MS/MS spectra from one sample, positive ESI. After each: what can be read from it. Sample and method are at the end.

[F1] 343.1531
strong (>30%): 105.033 [C7H5O+] 163.076 [C10H11O2+]
medium (5-30%): 77.037 104.999 105.059 106.038 164.077 179.001 183.103 183.975 202.009 212.046 216.039 248.954 305.238 341.238
weak (<5%): 210.969 215.009
[M+H]+ of C20H22O5; best candidate, uncertain: Di(propylene glycol) dibenzoate, CC(COCC(C)OC(=O)c1ccccc1)OC(=O)c1ccccc1. Eluted at 129 s.
Chance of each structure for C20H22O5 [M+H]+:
  Di(propylene glycol) dibenzoate, CC(COCC(C)OC(=O)c1ccccc1)OC(=O)c1ccccc1: 0.57
  3-(2-benzoyloxypropoxy)propyl benzoate, CC(COCCCOC(=O)c1ccccc1)OC(=O)c1ccccc1: 0.14
  2-(2-benzoyloxypropoxy)propyl benzoate, CC(COC(=O)c1ccccc1)OCC(C)OC(=O)c1ccccc1: 0.12
  not listed: 0.17

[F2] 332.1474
strong (>30%): 105.033 [C7H5O+ benzoyl] 149.059 [C9H9O2+ (piece *CCOC(=O)c1ccccc1)]
medium (5-30%): 150.060
weak (<5%): 106.035 109.054
C18H18O5, seen as [M+NH4]+; assigned to Diethylene glycol dibenzoate, O=C(OCCOCCOC(=O)c1ccccc1)c1ccccc1. Class: Benzene and substituted derivatives. A better scan would help confirm this. Eluted at 72 s.
Chance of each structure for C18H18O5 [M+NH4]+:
  Diethylene glycol dibenzoate, O=C(OCCOCCOC(=O)c1ccccc1)c1ccccc1: 0.91
  not listed: 0.09

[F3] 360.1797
strong (>30%): 105.034 [C7H5O+] 163.075 [C10H11O2+]
medium (5-30%): 101.024 104.907 106.034 123.048 165.089 197.947 199.075 [C13H11O2+] 202.053 223.059 [C11H11O5+] 227.011 244.076 [C17H10NO+] 279.043 283.043 314.810 319.052 358.143
Best ion formula, uncertain: C20H26NO5+. Eluted at 166 s.

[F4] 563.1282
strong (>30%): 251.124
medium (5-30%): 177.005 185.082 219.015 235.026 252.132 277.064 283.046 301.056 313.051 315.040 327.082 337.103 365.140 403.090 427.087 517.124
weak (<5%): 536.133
Formula candidates: C28H23N2O11+ 0.43. Precursor loses CH2O2 to 517.124. Eluted at 184 s.

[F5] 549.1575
strong (>30%): 337.103 [C18H18NaO5+]
medium (5-30%): 233.077 [C11H14NaO4+] 338.106 549.154 [C24H30NaO13+ (precursor)]
weak (<5%): 339.109
[M+Na]+ of C24H30O13; a weak lead is COc1cc(C(=O)OCC2OC(Oc3cc(OC)c(OC)c(OC)c3)C(O)C(O)C2O)cc(OC)c1O or something close to it. Another ion of the same compound would help confirm this. Eluted at 243 s.

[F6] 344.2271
strong (>30%): 105.034 [C7H5O+] 153.055 [C8H9O3+] 154.062 [C8H10O3+•]
medium (5-30%): 95.049 [C6H7O+] 98.968 106.039 110.063 125.060 [C7H9O2+] 139.041 139.075 [C8H11O2+] 150.974 163.072 176.042 181.051 185.081 [C9H13O4+] 225.096 239.002 283.072
[M+NH4]+ of C14H30O8; best candidate, uncertain: heptaethylene glycol, OCCOCCOCCOCCOCCOCCOCCO. A better scan would help confirm this. Eluted at 179 s.
Chance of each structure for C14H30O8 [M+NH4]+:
  heptaethylene glycol, OCCOCCOCCOCCOCCOCCOCCO: 0.55
  not listed: 0.45

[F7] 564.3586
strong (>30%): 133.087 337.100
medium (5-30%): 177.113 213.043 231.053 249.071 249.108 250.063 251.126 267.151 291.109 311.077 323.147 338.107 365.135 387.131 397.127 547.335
Composition C24H54NO13+; not identified further. A better scan would help confirm this. Eluted at 210 s.

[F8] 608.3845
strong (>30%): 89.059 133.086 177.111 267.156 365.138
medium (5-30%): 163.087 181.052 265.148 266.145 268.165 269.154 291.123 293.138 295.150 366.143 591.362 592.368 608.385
Best ion formula, uncertain: C26H58NO14+. A better scan would help confirm this. Eluted at 215 s.

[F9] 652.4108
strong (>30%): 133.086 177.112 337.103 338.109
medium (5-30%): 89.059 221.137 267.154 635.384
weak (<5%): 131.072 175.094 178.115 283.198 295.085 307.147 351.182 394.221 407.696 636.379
Best ion formula, uncertain: C28H62NO15+. Eluted at 220 s.

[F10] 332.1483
strong (>30%): 105.033 [C7H5O+] 149.059 [C9H9O2+]
medium (5-30%): 106.036 150.063 295.193
weak (<5%): 96.995 104.970 115.959 149.099 202.089 209.030 226.147 227.046 232.932 271.043 280.970 293.168 314.202
Composition C18H22NO5+; not identified further. A better scan would help confirm this. Eluted at 167 s.

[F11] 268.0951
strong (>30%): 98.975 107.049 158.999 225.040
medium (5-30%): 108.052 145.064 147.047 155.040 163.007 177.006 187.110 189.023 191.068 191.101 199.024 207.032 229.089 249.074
Best ion formula, uncertain: C16H14NO3+. A better scan would help confirm this. Eluted at 239 s.

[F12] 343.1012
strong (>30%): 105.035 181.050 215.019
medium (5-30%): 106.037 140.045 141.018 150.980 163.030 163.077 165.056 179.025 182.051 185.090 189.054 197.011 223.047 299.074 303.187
Composition C15H19O9+; not identified further. A better scan would help confirm this. Eluted at 222 s.

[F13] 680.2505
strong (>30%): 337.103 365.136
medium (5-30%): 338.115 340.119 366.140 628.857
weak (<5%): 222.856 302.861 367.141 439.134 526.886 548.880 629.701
Formula candidates: C30H43NNaO15+ 0.58. Top candidate: [M+Na]+ of C30H43NO15. Under C30H43NNaO15+: main product ions: 439.134 C22H24NaO8+, 340.119 C19H18NO5+, 337.103 C18H18NaO5+. Eluted at 105 s.

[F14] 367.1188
strong (>30%): 367.118 [C12H24NaO11+ (precursor)]
medium (5-30%): 205.067 [C6H14NaO6+] 365.103
weak (<5%): 119.018 169.034 [C4H9O7+] 184.057 187.059 [C8H11O5+] 203.051 [C6H12NaO6+] 207.057 223.066 265.079 266.084 267.077
[M+Na]+ of C12H24O11; a weak lead is maltitol, OCC(O)C(O)C(OC1OC(CO)C(O)C(O)C1O)C(O)CO or something close to it. Eluted at 15 s.
Chance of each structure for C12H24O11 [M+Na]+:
  maltitol, OCC(O)C(O)C(OC1OC(CO)C(O)C(O)C1O)C(O)CO: 0.50
  OCOC1C(O)COC(OC(C(O)CO)C(O)C(O)CO)C1O: 0.07
  2-O-(alpha-Manp)-Man-OH, OCC(O)C(O)C(O)C(CO)OC1OC(CO)C(O)C(O)C1O: 0.05
  alpha-Galf-(1->2)-Gal-OH, OCC(O)C(O)C(O)C(CO)OC1OC(C(O)CO)C(O)C1O: 0.05
  not listed: 0.33

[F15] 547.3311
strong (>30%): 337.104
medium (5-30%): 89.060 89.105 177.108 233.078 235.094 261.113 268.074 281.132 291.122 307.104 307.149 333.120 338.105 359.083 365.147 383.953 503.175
Best ion formula, uncertain: C24H51O13+. Another ion of the same compound would help confirm this. Some main peaks are unassigned, so the spectrum may be mixed. Eluted at 211 s.

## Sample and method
Organism or sample type: Homo sapiens
Instrument: maXis
Study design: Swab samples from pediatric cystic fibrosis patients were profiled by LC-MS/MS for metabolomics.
This injection: clinical group: pediatric cystic fibrosis; method: maXis LC-MS/MS
Title: Pediatric CF samples
